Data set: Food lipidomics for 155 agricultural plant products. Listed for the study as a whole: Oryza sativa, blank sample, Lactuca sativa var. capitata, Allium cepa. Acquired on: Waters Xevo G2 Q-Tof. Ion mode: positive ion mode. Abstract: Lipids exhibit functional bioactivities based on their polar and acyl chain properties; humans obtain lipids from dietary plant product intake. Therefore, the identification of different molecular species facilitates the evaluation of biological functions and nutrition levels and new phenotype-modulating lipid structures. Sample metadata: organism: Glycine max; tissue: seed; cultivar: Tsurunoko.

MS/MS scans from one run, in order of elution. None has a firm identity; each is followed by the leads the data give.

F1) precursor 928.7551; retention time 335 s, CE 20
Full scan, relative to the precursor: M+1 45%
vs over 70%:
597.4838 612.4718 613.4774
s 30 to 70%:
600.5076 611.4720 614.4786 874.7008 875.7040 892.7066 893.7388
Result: Best ion formula, uncertain: C57H100NO8+. The selected precursor is its M+2 isotope peak.

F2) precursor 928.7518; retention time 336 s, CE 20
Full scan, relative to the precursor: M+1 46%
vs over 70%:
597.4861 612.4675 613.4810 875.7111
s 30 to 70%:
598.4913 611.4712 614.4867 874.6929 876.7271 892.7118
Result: Ion formula C57H100NO8+; adduct and structure open. The selected precursor is its M+2 isotope peak.

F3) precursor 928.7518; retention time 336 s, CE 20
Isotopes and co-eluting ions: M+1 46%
vs over 70%:
611.4670 [C39H63O5+] 612.4687 613.4789 [C39H65O5+] 614.4835 892.7069
s 30 to 70%:
597.4865 [C39H65O4+] 598.4913 [C39H66O4+•] 615.4943 [C39H67O5+] 874.7039 [C57H94O6+•] 875.7017
Result: Best ion formula, uncertain: C57H102NO8+. This scan alone may not settle the call.
